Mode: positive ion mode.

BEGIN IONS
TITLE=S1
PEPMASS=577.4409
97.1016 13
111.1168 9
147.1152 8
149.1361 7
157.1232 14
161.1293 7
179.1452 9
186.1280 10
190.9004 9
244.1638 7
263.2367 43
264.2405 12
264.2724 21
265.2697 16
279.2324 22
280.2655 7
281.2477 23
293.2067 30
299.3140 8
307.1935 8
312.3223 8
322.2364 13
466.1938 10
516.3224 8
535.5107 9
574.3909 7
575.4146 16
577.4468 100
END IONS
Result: Fragments with one fitting formula: 111.1168 C8H15+, 97.1016 C7H13+. RT 529 s.

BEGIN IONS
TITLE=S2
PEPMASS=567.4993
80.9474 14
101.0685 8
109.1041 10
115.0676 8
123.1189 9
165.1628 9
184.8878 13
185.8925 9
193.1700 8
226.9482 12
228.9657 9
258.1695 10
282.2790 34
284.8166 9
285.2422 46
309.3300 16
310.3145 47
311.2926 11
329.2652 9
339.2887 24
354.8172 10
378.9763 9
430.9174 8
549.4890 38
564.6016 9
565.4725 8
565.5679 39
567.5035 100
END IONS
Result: Losses from the precursor: H2O to 549.4890. Fragments with one fitting formula: 165.1628 C12H21+. RT 552 s.

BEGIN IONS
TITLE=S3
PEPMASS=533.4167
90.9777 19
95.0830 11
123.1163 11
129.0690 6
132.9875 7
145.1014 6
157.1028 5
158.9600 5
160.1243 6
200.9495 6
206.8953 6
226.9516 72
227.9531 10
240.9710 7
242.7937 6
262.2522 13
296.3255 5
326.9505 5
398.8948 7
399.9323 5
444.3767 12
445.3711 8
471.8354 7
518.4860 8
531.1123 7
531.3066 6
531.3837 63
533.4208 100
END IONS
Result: Fragments with one fitting formula: 145.1014 C11H13+, 129.0690 C10H9+, 123.1163 C9H15+. RT 559 s.

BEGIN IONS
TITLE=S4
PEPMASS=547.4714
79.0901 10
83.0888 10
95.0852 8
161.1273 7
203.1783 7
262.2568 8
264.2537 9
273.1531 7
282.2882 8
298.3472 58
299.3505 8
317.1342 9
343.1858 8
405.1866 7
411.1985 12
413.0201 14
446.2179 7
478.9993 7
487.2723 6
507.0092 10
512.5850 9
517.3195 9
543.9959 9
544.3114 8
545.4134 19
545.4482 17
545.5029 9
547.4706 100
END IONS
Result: Fragments with one fitting formula: 95.0852 C7H11+. RT 590 s.

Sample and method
Organism or sample type: Homo sapiens
Instrument: impact
Preparation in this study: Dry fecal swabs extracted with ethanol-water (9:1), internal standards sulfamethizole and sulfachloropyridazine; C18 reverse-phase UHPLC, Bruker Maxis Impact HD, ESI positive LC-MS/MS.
This injection: method: C18 reverse phase, ESI positive, Maxis Impact HD; clinical group: healthy; extract: ethanol-water (9:1); time: day 0; material: feces
Dataset: Malawi Legume Study
Keywords: Stool, metabolomics
MassIVE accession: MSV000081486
